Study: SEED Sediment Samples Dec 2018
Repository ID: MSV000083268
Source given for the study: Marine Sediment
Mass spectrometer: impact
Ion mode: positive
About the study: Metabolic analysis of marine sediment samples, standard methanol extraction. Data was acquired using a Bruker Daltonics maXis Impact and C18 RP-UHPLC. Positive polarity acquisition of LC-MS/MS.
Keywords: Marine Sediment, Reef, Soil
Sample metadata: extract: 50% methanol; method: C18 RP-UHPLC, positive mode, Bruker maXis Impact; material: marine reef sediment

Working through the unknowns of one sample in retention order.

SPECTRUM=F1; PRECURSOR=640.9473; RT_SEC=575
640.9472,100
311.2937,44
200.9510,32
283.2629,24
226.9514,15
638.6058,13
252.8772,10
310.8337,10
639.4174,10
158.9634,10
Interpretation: Reads as inorganic or metal-containing ion. Estimated probability 0.65.

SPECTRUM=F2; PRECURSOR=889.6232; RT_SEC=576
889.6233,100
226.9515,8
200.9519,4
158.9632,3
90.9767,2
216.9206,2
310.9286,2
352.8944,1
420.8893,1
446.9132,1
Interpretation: Ion formula probably C46H90NaO14+. A better scan would help confirm this.

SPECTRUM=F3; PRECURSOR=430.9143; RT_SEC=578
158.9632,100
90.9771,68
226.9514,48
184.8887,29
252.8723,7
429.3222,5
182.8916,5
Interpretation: Reads as salt cluster ion (C6H6O12Na7+). Estimated probability 0.84.

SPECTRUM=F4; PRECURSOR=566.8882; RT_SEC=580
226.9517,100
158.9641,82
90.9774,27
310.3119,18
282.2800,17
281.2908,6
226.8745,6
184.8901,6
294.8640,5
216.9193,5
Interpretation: Reads as salt cluster ion (C8O8F12Na5+). Estimated probability 0.82.

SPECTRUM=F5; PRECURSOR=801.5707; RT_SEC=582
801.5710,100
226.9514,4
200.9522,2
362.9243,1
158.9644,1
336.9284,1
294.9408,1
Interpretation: Ion formula probably C42H82NaO12+. This ion alone may not settle the call.

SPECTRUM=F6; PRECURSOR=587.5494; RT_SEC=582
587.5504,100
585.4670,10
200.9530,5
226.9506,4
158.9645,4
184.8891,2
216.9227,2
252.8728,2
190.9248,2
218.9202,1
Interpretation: Reads as inorganic or metal-containing ion. Estimated probability 0.80.

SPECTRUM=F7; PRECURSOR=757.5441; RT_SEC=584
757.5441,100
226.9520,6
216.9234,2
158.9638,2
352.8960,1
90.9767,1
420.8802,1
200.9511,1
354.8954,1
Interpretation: Ion formula probably C40H78NaO11+. This ion alone may not settle the call.

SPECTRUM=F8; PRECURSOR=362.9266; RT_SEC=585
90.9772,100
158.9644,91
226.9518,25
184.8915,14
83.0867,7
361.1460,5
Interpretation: Reads as inorganic or metal-containing ion. Estimated probability 0.80.

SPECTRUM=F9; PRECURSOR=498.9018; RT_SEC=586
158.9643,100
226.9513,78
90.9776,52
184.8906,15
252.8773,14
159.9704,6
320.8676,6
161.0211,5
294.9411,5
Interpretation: Reads as salt cluster ion (C7H3O10F6Na6+). Estimated probability 0.96.

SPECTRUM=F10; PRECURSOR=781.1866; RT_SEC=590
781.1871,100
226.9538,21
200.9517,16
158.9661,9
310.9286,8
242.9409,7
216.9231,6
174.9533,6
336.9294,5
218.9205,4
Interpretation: Reads as siloxane background ion. A better scan would help confirm this. Estimated probability 0.93.

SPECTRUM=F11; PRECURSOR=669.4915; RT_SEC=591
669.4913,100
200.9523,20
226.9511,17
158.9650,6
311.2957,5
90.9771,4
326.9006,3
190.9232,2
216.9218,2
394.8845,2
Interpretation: Ion formula probably C36H70NaO9+. This ion alone may not settle the call.

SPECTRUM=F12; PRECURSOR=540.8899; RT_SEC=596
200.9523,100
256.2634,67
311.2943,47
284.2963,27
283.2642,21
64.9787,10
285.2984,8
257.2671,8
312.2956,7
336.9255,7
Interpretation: Reads as inorganic or metal-containing ion. Estimated probability 0.80.

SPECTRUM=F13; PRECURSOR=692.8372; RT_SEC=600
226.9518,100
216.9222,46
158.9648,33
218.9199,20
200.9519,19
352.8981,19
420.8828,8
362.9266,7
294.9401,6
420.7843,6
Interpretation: Reads as inorganic or metal-containing ion. Estimated probability 0.80.

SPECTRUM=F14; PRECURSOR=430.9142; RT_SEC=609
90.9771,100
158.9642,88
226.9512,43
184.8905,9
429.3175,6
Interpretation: Reads as salt cluster ion (C6H6O12Na7+). Estimated probability 0.84.

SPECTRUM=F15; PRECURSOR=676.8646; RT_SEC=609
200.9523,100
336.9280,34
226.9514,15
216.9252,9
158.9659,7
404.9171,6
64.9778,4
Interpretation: Reads as inorganic or metal-containing ion. Estimated probability 0.80.

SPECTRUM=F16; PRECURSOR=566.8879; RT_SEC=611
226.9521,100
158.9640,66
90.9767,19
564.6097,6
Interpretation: Reads as inorganic or metal-containing ion. Estimated probability 0.80.

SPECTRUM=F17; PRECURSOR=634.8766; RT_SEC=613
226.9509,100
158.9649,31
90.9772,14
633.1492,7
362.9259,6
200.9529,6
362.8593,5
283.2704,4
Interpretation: Reads as inorganic or metal-containing ion. Estimated probability 0.80.

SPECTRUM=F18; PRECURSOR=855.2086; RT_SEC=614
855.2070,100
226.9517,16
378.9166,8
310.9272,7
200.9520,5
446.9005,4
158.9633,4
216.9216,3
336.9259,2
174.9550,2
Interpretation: Reads as siloxane background ion. A better scan would help confirm this. Estimated probability 0.93.

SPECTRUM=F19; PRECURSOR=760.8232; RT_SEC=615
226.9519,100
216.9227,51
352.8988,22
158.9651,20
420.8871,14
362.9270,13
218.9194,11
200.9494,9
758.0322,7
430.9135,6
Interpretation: Reads as salt cluster ion (C10H10O20ClNa12+). Estimated probability 0.61.

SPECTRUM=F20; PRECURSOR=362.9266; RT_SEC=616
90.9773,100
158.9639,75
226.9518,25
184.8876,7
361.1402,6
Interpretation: Reads as inorganic or metal-containing ion. Estimated probability 0.80.

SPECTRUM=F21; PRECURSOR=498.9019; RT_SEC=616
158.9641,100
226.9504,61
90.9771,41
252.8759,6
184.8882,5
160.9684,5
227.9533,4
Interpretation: Reads as salt cluster ion (C7H3O10F6Na6+). Estimated probability 0.96.

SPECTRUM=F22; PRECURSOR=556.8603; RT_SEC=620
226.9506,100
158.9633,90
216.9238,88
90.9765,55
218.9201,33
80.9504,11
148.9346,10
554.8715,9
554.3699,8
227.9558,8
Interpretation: Reads as inorganic or metal-containing ion. Estimated probability 0.80.

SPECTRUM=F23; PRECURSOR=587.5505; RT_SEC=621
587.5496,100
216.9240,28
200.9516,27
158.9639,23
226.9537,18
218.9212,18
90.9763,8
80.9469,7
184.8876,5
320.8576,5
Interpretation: Reads as inorganic or metal-containing ion. Estimated probability 0.80.

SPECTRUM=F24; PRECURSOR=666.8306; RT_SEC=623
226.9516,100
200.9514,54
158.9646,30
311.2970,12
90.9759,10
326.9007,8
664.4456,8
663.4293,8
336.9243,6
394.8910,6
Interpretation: Reads as inorganic or metal-containing ion. Estimated probability 0.80.

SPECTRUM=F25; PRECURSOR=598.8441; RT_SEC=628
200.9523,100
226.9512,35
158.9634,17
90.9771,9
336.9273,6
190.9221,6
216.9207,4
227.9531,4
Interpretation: Reads as inorganic or metal-containing ion. Estimated probability 0.80.

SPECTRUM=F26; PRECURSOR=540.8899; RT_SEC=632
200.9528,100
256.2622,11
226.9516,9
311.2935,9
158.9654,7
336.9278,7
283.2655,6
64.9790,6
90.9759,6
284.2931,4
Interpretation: Reads as inorganic or metal-containing ion. Estimated probability 0.80.

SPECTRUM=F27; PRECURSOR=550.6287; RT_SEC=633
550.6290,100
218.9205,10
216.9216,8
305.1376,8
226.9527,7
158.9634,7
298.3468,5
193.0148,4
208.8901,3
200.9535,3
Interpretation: Reads as inorganic or metal-containing ion. Estimated probability 0.80.

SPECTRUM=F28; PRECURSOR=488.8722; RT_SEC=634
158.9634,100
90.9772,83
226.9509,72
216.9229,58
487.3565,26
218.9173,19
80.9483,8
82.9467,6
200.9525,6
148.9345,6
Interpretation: Reads as inorganic or metal-containing ion. Estimated probability 0.80.

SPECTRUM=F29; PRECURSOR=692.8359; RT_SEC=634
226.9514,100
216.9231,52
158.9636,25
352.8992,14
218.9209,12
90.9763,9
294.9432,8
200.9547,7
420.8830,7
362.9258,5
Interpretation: Reads as inorganic or metal-containing ion. Estimated probability 0.80.

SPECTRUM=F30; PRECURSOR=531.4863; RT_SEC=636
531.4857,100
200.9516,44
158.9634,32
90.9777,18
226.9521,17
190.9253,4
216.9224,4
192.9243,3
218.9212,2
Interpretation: Ion formula probably C32H64N2NaO2+. This ion alone may not settle the call.

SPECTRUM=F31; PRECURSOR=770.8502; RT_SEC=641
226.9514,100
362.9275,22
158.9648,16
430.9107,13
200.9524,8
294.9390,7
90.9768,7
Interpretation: Reads as salt cluster ion (C11H7O18F6Na10+). A better scan would help confirm this. Estimated probability 0.88.

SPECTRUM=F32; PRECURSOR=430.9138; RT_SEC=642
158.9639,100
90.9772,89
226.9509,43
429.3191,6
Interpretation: Reads as salt cluster ion (C6H6O12Na7+). Estimated probability 0.84.

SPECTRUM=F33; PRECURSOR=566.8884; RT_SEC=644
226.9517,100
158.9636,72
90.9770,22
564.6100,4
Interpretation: Reads as inorganic or metal-containing ion. Estimated probability 0.80.

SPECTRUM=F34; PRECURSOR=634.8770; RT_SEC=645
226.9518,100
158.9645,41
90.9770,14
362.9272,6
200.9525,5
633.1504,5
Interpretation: Reads as inorganic or metal-containing ion. Estimated probability 0.80.
